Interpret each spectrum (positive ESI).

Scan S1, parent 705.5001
57.0695	5	C4H9+
71.0850	25	C5H11+
72.0882	3
85.1006	20	C6H13+
86.1038	2
184.0724	4
251.0458	3
327.0766	84	C18H16O4P+
328.0799	34
377.1841	1
378.1892	1
453.2168	100	C27H34O4P+
454.2202	81
454.3397	1
455.2236	4
579.3571	52	C36H52O4P+
580.3604	63
581.3672	3
705.4937	8	precursor
Annotation: Ion C45H70O4P+, likely [M+H]+ of C45H69O4P; structure open. Confidence 0.72. Eluted at 644 s.
Ranked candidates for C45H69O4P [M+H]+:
tris(4-nonylphenyl) phosphate, CCCCCCCCCc1ccc(OP(=O)(Oc2ccc(CCCCCCCCC)cc2)Oc2ccc(CCCCCCCCC)cc2)cc1 (9%)
tris(2-nonylphenyl) phosphate, CCCCCCCCCc1ccccc1OP(=O)(Oc1ccccc1CCCCCCCCC)Oc1ccccc1CCCCCCCCC (8%)
tris[2-(7-methyloctyl)phenyl] phosphate, CC(C)CCCCCCc1ccccc1OP(=O)(Oc1ccccc1CCCCCCC(C)C)Oc1ccccc1CCCCCCC(C)C (4%)
not listed (79%)

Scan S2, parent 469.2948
89.0590	1
95.0846	1
97.1006	1
109.1006	1
133.0851	1
151.1110	1
171.1170	1
174.0669	1
175.0747	1
199.1098	1
217.1212	1
217.1583	1
219.1732	2
233.1522	1
259.1667	1
284.1761	1
285.1834	1
381.2036	1
395.2559	1
437.2665	60	C28H37O4+ loss of CH4O
451.3174	1
469.2913	100	precursor
Annotation: Ion formula probably C29H41O5+. A better scan would help confirm this. Confidence 0.70. Eluted at 646 s.

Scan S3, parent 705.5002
57.0695	5	C4H9+
71.0851	23	C5H11+
72.0887	1
85.1006	19	C6H13+
86.1042	2
251.0448	2
252.0507	1
327.0769	77	C18H16O4P+
328.0803	29
329.0831	2
453.2173	100	C27H34O4P+
454.2206	69
454.2662	1
455.2235	4
579.3574	50	C36H52O4P+
580.3609	60
581.3649	5
705.4951	11	precursor
Annotation: Ion C45H70O4P+, likely [M+H]+ of C45H69O4P; structure open. Confidence 0.72. Eluted at 654 s.
Ranked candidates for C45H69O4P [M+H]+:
tris(4-nonylphenyl) phosphate, CCCCCCCCCc1ccc(OP(=O)(Oc2ccc(CCCCCCCCC)cc2)Oc2ccc(CCCCCCCCC)cc2)cc1 (9%)
tris(2-nonylphenyl) phosphate, CCCCCCCCCc1ccccc1OP(=O)(Oc1ccccc1CCCCCCCCC)Oc1ccccc1CCCCCCCCC (8%)
tris[2-(7-methyloctyl)phenyl] phosphate, CC(C)CCCCCCc1ccccc1OP(=O)(Oc1ccccc1CCCCCCC(C)C)Oc1ccccc1CCCCCCC(C)C (4%)
not listed (79%)

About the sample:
Source given for the study: environmental samples
MS platform: LTQ Orbitrap Elite
Material: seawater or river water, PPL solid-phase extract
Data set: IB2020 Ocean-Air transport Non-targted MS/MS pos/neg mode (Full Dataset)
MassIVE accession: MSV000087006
